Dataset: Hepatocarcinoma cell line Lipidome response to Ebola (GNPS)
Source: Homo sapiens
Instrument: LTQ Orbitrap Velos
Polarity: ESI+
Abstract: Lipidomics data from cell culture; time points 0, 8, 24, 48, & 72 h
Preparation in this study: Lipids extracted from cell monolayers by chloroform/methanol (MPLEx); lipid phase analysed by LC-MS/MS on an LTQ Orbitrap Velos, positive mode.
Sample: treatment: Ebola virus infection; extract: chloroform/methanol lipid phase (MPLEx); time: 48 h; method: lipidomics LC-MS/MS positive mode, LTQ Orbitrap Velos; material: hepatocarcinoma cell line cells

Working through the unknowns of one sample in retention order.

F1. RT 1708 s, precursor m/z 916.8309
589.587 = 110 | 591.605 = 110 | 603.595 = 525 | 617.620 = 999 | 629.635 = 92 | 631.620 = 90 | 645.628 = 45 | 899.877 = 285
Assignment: Best ion formula, uncertain: C58H110NO6+. This scan alone may not settle the call.

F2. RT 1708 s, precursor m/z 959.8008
95.086 = 13 C7H11+ | 109.101 = 9 C8H13+ | 121.101 = 12 C9H13+ | 135.117 = 11 C10H15+ | 265.253 = 21 C18H33O+ | 357.278 = 14 C22H38NaO2+ | 603.536 = 79 C39H71O4+ | 604.540 = 24 | 625.518 = 102 | 626.522 = 29 | 627.535 = 11 | 629.552 = 12 C41H73O4+ | 649.519 = 12 | 651.533 = 17 C41H72NaO4+ | 653.546 = 11 | 655.568 = 125 C43H75O4+ | 656.572 = 38 | 677.549 = 194 | 678.554 = 64 | 681.583 = 12 C45H77O4+ | 703.565 = 19 C45H76NaO4+ | 959.806 = 999 precursor
Assignment: Best ion formula, uncertain: C61H108NaO6+.

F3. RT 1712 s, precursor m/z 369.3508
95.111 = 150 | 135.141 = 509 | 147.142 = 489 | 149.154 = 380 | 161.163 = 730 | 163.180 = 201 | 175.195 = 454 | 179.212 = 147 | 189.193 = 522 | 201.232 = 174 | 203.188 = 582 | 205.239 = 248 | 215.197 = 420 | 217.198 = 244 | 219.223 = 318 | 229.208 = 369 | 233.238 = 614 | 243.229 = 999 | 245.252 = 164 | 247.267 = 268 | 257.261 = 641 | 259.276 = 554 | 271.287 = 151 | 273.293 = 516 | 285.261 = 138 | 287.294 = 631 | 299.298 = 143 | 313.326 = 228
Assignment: Ion formula C27H45+; adduct and structure open. This scan alone may not settle the call. Some main peaks are unassigned, so the spectrum may be mixed.

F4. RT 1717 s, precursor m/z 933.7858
95.085 = 14 C7H11+ | 109.101 = 10 C8H13+ | 265.253 = 10 C18H33O+ | 329.246 = 14 C20H34NaO2+ | 339.290 = 22 C21H39O3+ | 341.306 = 19 C21H41O3+ | 551.505 = 15 C35H67O4+ | 573.487 = 13 | 577.520 = 15 C37H69O4+ | 579.536 = 9 C37H71O4+ | 599.501 = 19 C37H68NaO4+ | 601.519 = 15 | 605.552 = 82 C39H73O4+ | 606.555 = 24 | 623.504 = 13 | 627.534 = 123 | 628.538 = 42 | 629.552 = 39 C41H73O4+ | 630.556 = 13 | 649.518 = 106 C41H70NaO4+ | 650.523 = 36 | 651.533 = 90 C41H72NaO4+ | 652.538 = 28 | 655.567 = 27 C43H75O4+ | 656.572 = 10 | 677.549 = 58 C43H74NaO4+ | 678.553 = 21 | 933.790 = 999 precursor
Assignment: Best ion formula, uncertain: C59H106NaO6+.

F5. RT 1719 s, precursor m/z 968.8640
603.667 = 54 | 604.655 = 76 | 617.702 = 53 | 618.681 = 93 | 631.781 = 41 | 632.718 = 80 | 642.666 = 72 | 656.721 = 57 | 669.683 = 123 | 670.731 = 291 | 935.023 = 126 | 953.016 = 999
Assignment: Best ion formula, uncertain: C62H114NO6+. Some main peaks are unassigned, so the spectrum may be mixed.

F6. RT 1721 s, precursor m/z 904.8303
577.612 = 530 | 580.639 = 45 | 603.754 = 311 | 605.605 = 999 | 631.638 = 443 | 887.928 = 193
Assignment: Best ion formula, uncertain: C57H110NO6+.

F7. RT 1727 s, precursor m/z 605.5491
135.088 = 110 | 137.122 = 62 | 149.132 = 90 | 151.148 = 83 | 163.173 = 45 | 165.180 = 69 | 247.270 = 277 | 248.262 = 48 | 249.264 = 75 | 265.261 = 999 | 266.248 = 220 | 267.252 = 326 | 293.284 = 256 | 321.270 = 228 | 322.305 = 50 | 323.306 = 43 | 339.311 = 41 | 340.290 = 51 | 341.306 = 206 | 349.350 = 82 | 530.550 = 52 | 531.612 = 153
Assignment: Best ion formula, uncertain: C39H73O4+.

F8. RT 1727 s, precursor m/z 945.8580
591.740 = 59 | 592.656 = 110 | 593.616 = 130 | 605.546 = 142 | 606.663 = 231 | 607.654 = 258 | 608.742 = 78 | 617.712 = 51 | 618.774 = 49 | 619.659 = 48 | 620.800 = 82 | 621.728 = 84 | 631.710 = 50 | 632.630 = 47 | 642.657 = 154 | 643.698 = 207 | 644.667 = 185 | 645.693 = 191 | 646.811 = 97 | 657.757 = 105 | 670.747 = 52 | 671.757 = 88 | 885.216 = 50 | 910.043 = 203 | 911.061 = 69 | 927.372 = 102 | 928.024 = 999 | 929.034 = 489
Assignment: Ion formula C59H113N2O6+; adduct and structure open. This ion alone may not settle the call.
